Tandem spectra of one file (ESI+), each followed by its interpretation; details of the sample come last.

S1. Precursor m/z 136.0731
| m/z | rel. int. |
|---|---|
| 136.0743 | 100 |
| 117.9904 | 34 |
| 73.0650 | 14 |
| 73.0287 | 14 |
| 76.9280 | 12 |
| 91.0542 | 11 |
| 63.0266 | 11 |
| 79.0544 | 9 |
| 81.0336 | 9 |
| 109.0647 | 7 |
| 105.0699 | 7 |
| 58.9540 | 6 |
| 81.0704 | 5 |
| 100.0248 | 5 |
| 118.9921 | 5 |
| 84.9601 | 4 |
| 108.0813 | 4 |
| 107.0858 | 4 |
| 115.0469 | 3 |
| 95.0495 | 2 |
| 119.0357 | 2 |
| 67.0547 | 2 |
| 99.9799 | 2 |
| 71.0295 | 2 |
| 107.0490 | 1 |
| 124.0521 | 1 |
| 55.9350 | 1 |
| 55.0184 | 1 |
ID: Composition C6H11NNaO+; not identified further. This ion alone may not settle the call. Eluted at 1.0 min.

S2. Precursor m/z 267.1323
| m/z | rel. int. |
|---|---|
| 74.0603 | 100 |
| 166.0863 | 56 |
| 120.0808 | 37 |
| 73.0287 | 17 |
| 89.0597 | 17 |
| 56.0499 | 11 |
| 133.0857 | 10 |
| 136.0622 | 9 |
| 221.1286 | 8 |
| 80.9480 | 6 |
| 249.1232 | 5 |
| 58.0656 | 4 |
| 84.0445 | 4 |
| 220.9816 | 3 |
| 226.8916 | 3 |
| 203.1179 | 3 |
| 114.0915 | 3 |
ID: [M+H]+ of C13H18N2O4; probably H-Thr-Phe-OH, CC(O)C(N)C(=O)NC(Cc1ccccc1)C(=O)O or a near isomer. Likely class: Carboxylic acids and derivatives. Estimated probability 0.86. Eluted at 1.0 min.
Candidates for C13H18N2O4 [M+H]+, with the chance of each: H-Thr-Phe-OH, CC(O)C(N)C(=O)NC(Cc1ccccc1)C(=O)O, p=86%; other, p=14%
Fragment ions: 56.0499: C3H6N+; 73.0287: C3H5O2+; 74.0603: C3H8NO+; 89.0597: C4H9O2+; 120.0808: C8H10N+; 166.0863: C9H12NO2+; 221.1286: C12H17N2O2+ loss of CH2O2; 249.1232: C13H17N2O3+ loss of H2O

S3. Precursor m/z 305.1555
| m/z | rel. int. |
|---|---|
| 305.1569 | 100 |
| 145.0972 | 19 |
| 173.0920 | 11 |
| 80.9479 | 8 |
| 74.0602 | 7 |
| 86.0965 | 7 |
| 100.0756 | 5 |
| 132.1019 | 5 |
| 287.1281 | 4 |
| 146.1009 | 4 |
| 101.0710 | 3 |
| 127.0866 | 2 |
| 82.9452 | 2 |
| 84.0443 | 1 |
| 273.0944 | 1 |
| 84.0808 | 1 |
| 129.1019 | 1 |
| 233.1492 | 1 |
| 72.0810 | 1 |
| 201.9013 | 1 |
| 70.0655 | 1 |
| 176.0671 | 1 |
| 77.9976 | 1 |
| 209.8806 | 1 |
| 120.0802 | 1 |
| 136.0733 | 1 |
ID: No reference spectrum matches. Formula: undetermined. By mass alone: 101.0710 C4H9N2O+, 100.0756 C5H10NO+, 86.0965 C5H12N+, 84.0808 C5H10N+, 84.0443 C4H6NO+, 74.0602 C3H8NO+, 72.0810 C4H10N+, 70.0655 C4H8N+. Often a marker: 86.0965 (leucine or isoleucine immonium); isomers are possible. Eluted at 1.0 min.

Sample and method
Source given for the study: environmental samples
Acquired on: Q Exactive
Preparation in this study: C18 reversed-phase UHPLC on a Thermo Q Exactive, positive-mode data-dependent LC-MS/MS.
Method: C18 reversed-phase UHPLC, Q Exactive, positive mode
Title: EMP 500 Metabolomics
Repository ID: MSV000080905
